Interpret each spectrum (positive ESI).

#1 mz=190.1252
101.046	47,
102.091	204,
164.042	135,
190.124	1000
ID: Tentative composition C9H20NOS+. It comes off at 255 s.
Structure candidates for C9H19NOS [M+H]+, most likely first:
EPTC, CCCN(CCC)C(=O)SCC (11%)
not listed (89%)
Assigned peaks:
102.091 C5H12NO+
190.124 precursor

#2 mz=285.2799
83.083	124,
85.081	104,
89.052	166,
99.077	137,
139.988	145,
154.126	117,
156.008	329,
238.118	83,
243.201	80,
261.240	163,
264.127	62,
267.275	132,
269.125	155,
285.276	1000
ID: Tentative composition C18H37O2+. This scan alone may not settle the call. It comes off at 204 s.

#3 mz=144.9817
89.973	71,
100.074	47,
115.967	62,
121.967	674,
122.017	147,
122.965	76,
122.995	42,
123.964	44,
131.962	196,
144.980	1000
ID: Reads as inorganic or metal-containing ion. It comes off at 268 s.

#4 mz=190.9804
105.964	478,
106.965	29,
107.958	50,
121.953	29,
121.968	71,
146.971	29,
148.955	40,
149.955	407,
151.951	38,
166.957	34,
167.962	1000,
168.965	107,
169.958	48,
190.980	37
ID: Reads as inorganic or metal-containing ion. It comes off at 599 s.

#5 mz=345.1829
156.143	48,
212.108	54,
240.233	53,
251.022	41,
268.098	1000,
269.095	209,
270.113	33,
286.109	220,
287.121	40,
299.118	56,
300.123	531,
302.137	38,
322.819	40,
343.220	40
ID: Mass differences fit C2H7N to 300.123, C3H9N to 286.109. It comes off at 279 s.

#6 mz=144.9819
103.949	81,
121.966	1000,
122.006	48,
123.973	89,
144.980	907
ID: Reads as inorganic or metal-containing ion. This scan alone may not settle the call. It comes off at 237 s.

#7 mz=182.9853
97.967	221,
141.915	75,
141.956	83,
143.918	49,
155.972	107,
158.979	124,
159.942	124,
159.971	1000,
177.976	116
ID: Reads as inorganic or metal-containing ion. It comes off at 356 s.

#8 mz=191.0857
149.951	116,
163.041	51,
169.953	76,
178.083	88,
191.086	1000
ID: Tentative composition C15H11+. May be an in-source fragment. It comes off at 245 s.

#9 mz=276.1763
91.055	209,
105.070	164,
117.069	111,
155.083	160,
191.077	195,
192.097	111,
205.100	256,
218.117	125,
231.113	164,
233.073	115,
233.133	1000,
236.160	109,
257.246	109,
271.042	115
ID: Ranked ion formulas (unconfirmed): C20H22N+ (37% of fragment height); C17H26NS+ (49% of fragment height). It comes off at 243 s.

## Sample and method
Instrument: maXis
Sample: run type: pooled QC
Study: Staphylococcus healthy skin isolates
MassIVE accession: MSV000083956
